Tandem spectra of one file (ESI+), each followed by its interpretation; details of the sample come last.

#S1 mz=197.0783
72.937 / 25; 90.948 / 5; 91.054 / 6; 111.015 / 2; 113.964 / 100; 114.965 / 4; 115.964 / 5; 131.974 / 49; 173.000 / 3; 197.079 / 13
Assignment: Likely inorganic or metal-containing ion. RT = 2.7 min

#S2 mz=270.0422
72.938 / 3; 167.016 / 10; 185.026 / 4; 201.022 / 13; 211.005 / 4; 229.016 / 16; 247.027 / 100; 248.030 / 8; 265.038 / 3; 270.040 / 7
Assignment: Reads as iron adduct ion (FeC10H16NO4+). RT = 2.7 min

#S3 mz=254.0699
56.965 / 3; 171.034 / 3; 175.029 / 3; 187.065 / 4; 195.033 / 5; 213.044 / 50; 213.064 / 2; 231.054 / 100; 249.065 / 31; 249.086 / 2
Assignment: Likely metal adduct ion. RT = 2.7 min

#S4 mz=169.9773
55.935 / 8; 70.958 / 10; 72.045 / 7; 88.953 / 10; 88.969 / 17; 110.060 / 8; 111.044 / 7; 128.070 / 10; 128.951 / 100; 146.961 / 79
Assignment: Likely inorganic or metal-containing ion. RT = 2.7 min

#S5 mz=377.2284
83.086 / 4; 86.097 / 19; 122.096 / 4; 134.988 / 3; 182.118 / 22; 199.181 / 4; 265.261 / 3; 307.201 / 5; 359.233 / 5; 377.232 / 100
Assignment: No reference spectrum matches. Formula candidates: C17H33N2O7+, score 0.61. If C17H33N2O7+: fragments: 199.181 C11H23N2O+, 182.118 C10H16NO2+, 122.096 C8H12N+, 86.097 C5H12N+, 83.086 C6H11+. RT = 2.7 min

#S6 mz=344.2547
72.081 / 46 C4H10N+; 86.097 / 100 C5H12N+; 170.082 / 3; 185.165 / 78 C10H21N2O+; 188.092 / 3; 213.160 / 22 C11H21N2O2+; 245.188 / 3; 326.161 / 5
Assignment: Tentatively Val-Leu-Ile, CCC(C)C(NC(=O)C(CC(C)C)NC(=O)C(N)C(C)C)C(=O)O or a related isomer (C17H33N3O4, [M+H]+). Likely class: Polypeptides. RT = 2.8 min.
Possible structures for C17H33N3O4 [M+H]+ (probability): Val-Ile-Ile, CCC(C)C(NC(=O)C(NC(=O)C(N)C(C)C)C(C)CC)C(=O)O (6%) | Val-Ile-Leu, CCC(C)C(NC(=O)C(N)C(C)C)C(=O)NC(CC(C)C)C(=O)O (4%) | Val-Leu-Ile, CCC(C)C(NC(=O)C(CC(C)C)NC(=O)C(N)C(C)C)C(=O)O (3%) | something else (87%)

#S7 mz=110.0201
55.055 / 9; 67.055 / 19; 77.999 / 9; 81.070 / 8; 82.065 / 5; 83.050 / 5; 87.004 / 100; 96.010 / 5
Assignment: Reads as magnesium adduct ion (MgC2H4N3O+). A better scan would help confirm this. RT = 2.8 min

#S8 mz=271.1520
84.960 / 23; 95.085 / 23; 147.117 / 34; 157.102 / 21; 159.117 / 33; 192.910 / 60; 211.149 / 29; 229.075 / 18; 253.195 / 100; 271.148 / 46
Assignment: Likely inorganic or metal-containing ion. A better scan would help confirm this. RT = 2.8 min

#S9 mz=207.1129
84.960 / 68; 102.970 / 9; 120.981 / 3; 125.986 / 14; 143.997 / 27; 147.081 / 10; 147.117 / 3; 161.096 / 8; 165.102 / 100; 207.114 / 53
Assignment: Reads as calcium adduct ion (CaC5H19N4O2+). RT = 2.9 min

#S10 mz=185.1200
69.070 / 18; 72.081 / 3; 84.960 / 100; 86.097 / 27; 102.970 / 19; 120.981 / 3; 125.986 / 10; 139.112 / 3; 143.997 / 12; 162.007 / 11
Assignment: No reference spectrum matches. No formula scored well. RT = 2.9 min

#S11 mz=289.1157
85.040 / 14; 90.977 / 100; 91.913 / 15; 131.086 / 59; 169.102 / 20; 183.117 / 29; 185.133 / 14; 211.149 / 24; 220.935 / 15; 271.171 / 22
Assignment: The ion is C13H18N2NaO4+. Another ion of the same compound would help confirm this. RT = 2.9 min

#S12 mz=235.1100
53.022 / 3; 119.085 / 5 C9H11+; 147.092 / 9 C9H11N2+ loss of C3H4O3; 171.117 / 6; 175.112 / 7; 191.081 / 49 C10H11N2O2+ loss of C2H4O; 217.098 / 87 C12H13N2O2+ loss of H2O; 217.120 / 10; 235.108 / 100 precursor
Assignment: Likely formula C12H14N2O3 ([M+H]+, ion C12H15N2O3+). RT = 2.9 min

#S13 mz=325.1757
55.055 / 8 C4H7+; 70.066 / 3; 83.086 / 31 C6H11+; 126.091 / 100 C7H12NO+; 127.095 / 2; 136.076 / 5 C8H10NO+; 164.071 / 2; 165.055 / 6 C9H9O3+; 182.082 / 10 C9H12NO3+
Assignment: Ion formula probably C16H25N2O5+. RT = 2.9 min

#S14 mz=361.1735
81.070 / 7 C6H9+; 115.058 / 9; 148.073 / 45 C7H11NNaO+; 191.116 / 7 C9H16N2NaO+; 218.080 / 7 C10H13NNaO3+; 233.126 / 8 C11H18N2NaO2+; 234.110 / 7 C11H17NNaO3+; 236.090 / 6 C10H15NNaO4+; 325.183 / 8; 361.173 / 100 precursor
Assignment: Ion formula probably C17H26N2NaO5+. A better scan would help confirm this. RT = 2.9 min

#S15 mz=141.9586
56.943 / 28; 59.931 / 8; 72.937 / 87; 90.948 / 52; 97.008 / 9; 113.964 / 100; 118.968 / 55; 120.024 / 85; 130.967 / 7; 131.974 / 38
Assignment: Likely inorganic or metal-containing ion. RT = 3.0 min

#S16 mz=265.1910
55.055 / 23 C4H7+; 59.050 / 3 C3H7O+; 83.049 / 13 C5H7O+; 101.060 / 47 C5H9O2+; 109.076 / 13 C6H9N2+; 135.080 / 2 C9H11O+; 165.139 / 47 C10H17N2+; 166.142 / 5; 220.078 / 2; 265.191 / 100 precursor
Assignment: Ion formula probably C15H25N2O2+. RT = 3.0 min

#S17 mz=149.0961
79.054 / 10 C6H7+ loss of C4H6O; 93.070 / 30 C7H9+ loss of C3H4O; 105.070 / 11 C8H9+ loss of C2H4O; 106.065 / 40; 107.085 / 16 C8H11+ loss of C2H2O; 107.951 / 12; 121.102 / 15 C9H13+ loss of CO; 125.961 / 10; 130.967 / 13; 149.096 / 100 precursor
Assignment: The ion is C10H13O+. RT = 3.0 min.
Possible structures for C10H14O2 [M+H-H2O]+ (probability): Perillic acid, C=C(C)C1CC=C(C(=O)O)CC1 (11%) | something else (89%)

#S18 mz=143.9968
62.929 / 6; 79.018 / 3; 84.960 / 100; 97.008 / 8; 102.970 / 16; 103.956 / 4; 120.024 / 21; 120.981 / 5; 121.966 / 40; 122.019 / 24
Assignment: Likely inorganic or metal-containing ion. A better scan would help confirm this. RT = 3.0 min

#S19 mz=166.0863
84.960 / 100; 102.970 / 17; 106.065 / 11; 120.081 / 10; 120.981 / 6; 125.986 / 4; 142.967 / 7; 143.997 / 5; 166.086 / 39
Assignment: The ion is C9H12NO2+. Much of the strong signal is not assigned to this ion. RT = 3.0 min

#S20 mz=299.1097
95.086 / 6 C7H11+; 105.070 / 8 C8H9+; 119.086 / 7 C9H11+; 195.063 / 17 C8H12NaO4+; 213.073 / 40 C8H14NaO5+ loss of C4H6O2; 217.161 / 6; 225.163 / 7; 253.158 / 6; 281.190 / 6; 299.109 / 100 precursor
Assignment: Tentatively 3R-[3R-(3R-Hydroxybutyryloxy)-butyryloxy)buteric acid, CC(O)CC(=O)OC(C)CC(=O)OC(C)CC(=O)O (C12H20O7, [M+Na]+). A better scan would help confirm this. RT = 3.1 min.
Possible structures for C12H20O7 [M+Na]+ (probability): 3R-[3R-(3R-Hydroxybutyryloxy)-butyryloxy)buteric acid, CC(O)CC(=O)OC(C)CC(=O)OC(C)CC(=O)O (51%) | 2-[3-(4-hydroxybutanoyloxy)butanoyloxy]butanoic acid, CCC(OC(=O)CC(C)OC(=O)CCCO)C(=O)O (3%) | something else (46%)

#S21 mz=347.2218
81.070 / 14 C6H9+; 95.086 / 16 C7H11+; 107.086 / 13 C8H11+; 145.101 / 17 C11H13+; 157.102 / 16 C12H13+; 159.117 / 14 C12H15+; 204.064 / 14; 311.200 / 29 C21H27O2+ loss of 2 H2O; 329.212 / 17 C21H29O3+ loss of H2O; 347.222 / 100 precursor
Assignment: Likely formula C21H30O4 ([M+H]+, ion C21H31O4+). RT = 3.1 min.
Possible structures for C21H30O4 [M+H]+ (probability): CC12CCC(O)CC1=CCC1C2C(=O)CC2(C)C(C(=O)CO)CCC12 (26%) | CC12CCC(O)CC1=CCC1C2CCC2(C)C1CC1OC12C(=O)CO (11%) | CC12CCC(O)CC1C(=O)C=C1C2CCC2(C)C(C(=O)CO)CCC12 (in silico) (3%) | something else (60%)

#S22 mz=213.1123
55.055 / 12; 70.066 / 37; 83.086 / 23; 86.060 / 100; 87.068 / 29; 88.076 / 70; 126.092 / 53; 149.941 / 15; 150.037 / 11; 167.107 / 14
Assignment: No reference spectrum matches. No formula scored well. Neutral losses: CH2O2 to 167.107. Low-mass fragments fit 88.076 C4H10NO+, 83.086 C6H11+, 70.066 C4H8N+, 55.055 C4H7+. RT = 3.1 min

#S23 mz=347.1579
95.086 / 7 C7H11+; 105.070 / 4 C8H9+; 107.086 / 5 C8H11+; 131.086 / 4 C10H11+; 148.073 / 8 C7H11NNaO+; 157.101 / 4 C12H13+; 204.063 / 39 C9H11NNaO3+; 311.200 / 9; 329.209 / 5; 347.158 / 100 precursor
Assignment: Ion formula probably C16H24N2NaO5+. A better scan would help confirm this. RT = 3.1 min

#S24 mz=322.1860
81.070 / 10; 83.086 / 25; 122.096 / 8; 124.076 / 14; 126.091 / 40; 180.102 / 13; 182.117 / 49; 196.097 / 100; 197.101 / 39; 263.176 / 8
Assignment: Ion formula probably C14H28NO7+. This spectrum alone may not be enough to confirm it. RT = 3.1 min

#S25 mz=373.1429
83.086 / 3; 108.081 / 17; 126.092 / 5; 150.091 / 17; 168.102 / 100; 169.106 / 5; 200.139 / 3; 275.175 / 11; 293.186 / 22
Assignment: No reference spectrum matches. Formula candidates: C16H25N2O6S+, score 0.26. Neutral losses: SO3 to 293.186. Low-mass fragments fit 150.091 C9H12NO+, 108.081 C7H10N+. RT = 3.1 min

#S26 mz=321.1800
55.055 / 8 C4H7+; 83.086 / 17 C6H11+; 126.091 / 31 C7H12NO+; 150.091 / 4 C9H12NO+; 178.086 / 22 C10H12NO2+; 196.097 / 100 C10H14NO3+; 197.101 / 5; 276.159 / 3; 303.171 / 4 C17H23N2O3+ loss of H2O; 321.181 / 61 precursor
Assignment: Ion formula probably C17H25N2O4+. RT = 3.1 min

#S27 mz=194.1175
58.066 / 17 C3H8N+; 71.952 / 11; 111.968 / 7; 112.978 / 6; 130.989 / 6; 133.101 / 4 C10H13+ loss of CH3NO2; 135.044 / 54 C8H7O2+ loss of C3H9N; 138.128 / 5 C9H16N+ loss of C2O2; 147.117 / 5; 194.118 / 100 precursor
Assignment: Likely formula C11H16NO2 ([M]+, ion C11H16NO2+). RT = 3.2 min.
Possible structures for C11H16NO2 [M]+ (probability): (4-carboxyphenyl)methyl-trimethylazanium, C[N+](C)(C)Cc1ccc(C(=O)O)cc1 (48%) | (3-carboxyphenyl)methyl-trimethylazanium, C[N+](C)(C)Cc1cccc(C(=O)O)c1 (3%) | something else (49%)

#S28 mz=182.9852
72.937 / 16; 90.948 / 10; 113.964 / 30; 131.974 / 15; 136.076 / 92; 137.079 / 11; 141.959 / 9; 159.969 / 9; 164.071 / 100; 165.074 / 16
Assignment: Reads as iron adduct ion (FeC5H7N2O2+). A better scan would help confirm this. RT = 3.2 min

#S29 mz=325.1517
81.070 / 4; 93.070 / 2; 121.101 / 2; 123.080 / 2; 146.058 / 23 C7H9NNaO+; 184.074 / 3; 202.084 / 100 C10H13NNaO2+; 203.088 / 2; 265.159 / 2; 281.163 / 3
Assignment: Likely formula C17H22N2O3 ([M+Na]+, ion C17H22N2NaO3+). RT = 3.2 min

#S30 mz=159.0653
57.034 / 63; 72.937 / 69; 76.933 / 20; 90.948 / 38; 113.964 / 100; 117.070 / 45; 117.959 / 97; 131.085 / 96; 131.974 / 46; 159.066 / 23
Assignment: Ion formula probably C7H11O4+. A better scan would help confirm this. RT = 3.2 min

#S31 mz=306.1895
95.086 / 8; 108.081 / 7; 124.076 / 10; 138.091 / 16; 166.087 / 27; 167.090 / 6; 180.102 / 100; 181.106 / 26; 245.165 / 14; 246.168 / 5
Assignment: Ion formula probably C17H25N2O3+. What was isolated is the M+1 isotope of that ion. RT = 3.2 min

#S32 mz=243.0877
67.055 / 1 C5H7+; 81.070 / 3; 133.101 / 1; 164.083 / 6; 172.087 / 15 C10H10N3+ loss of C2HNO2; 197.132 / 1; 198.067 / 1 C11H8N3O+ loss of CH3NO; 200.082 / 5 C11H10N3O+ loss of HNCO; 216.077 / 11 C11H10N3O2+ loss of HCN; 243.088 / 100 precursor
Assignment: [M+H]+ of C12H10N4O2, probably lumichrome, Cc1cc2nc3[nH]c(=O)[nH]c(=O)c3nc2cc1C. Likely class: Pteridines and derivatives. RT = 3.2 min.
Possible structures for C12H10N4O2 [M+H]+ (probability): lumichrome, Cc1cc2nc3[nH]c(=O)[nH]c(=O)c3nc2cc1C (89%) | something else (11%)

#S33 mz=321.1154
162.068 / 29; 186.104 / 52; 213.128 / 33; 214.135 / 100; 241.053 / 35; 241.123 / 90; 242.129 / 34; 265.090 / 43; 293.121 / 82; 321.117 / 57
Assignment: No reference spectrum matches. Formula candidates: C17H21O4S+, score 0.48. Neutral losses: CO to 293.121. RT = 3.3 min

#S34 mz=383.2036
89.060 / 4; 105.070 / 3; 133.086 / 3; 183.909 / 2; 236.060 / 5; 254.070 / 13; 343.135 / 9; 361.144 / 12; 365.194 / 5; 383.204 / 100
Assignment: Ion formula probably C18H32NaO7+. A better scan would help confirm this. RT = 3.3 min

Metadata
Sample origin: Rattus norvegicus
Instrument: Q Exactive
Study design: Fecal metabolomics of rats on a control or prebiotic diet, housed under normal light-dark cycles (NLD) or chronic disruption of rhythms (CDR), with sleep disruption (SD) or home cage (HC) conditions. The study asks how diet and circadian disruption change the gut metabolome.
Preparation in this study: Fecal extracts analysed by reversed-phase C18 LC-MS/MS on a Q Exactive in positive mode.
Sample metadata: material: feces; treatment: prebiotic diet; setting: chronic disruption of rhythms
Data set: ONR Primary - Rat - fecal
Keywords: ONR, Stool, metabolomics, sleep, GNPS
Repository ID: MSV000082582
